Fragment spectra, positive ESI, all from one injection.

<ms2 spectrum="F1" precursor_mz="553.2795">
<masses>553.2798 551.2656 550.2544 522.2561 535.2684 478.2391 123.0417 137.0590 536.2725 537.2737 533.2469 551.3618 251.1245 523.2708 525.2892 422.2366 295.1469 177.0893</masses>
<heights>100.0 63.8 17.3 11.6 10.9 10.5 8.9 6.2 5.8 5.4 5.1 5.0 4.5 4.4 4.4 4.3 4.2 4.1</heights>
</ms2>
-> Best ion formula, uncertain: C30H42NaO8+. A better scan would help confirm this. It comes off at 7.7 min.

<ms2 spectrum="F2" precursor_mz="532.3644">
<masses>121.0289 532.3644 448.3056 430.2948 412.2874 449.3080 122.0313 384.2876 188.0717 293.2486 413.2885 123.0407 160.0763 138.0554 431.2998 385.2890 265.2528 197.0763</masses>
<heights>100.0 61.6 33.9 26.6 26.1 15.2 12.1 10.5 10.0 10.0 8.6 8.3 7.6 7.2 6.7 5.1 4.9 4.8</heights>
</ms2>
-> Best ion formula, uncertain: C31H50NO6+. (p = 0.82). It comes off at 8.5 min.
Assigned peaks: 532.3644: C31H50NO6+ precursor; 448.3056: C26H42NO5+ loss of C5H8O; 412.2874: C26H38NO3+; 293.2486: C19H33O2+; 265.2528: C18H33O+; 188.0717: C11H10NO2+; 160.0763: C10H10NO+; 138.0554: C7H8NO2+; 121.0289: C7H5O2+

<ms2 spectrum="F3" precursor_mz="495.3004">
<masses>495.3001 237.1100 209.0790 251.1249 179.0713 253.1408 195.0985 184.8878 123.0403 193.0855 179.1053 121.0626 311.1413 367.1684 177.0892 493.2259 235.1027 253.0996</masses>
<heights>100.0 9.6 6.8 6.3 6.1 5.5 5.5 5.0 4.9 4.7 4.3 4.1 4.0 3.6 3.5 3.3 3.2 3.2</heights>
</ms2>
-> Composition C29H45NaO3P+; not identified further. Another ion of the same compound would help confirm this. It comes off at 9.1 min.

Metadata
Organism or sample type: Rhinoceros unicornis
MS platform: maXis
Study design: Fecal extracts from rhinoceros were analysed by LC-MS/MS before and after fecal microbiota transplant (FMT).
Extract: methanol
Material: feces
Method: maXis C18 UHPLC positive
Data set: SD Zoo - Rhino FMT - Maxis
Repository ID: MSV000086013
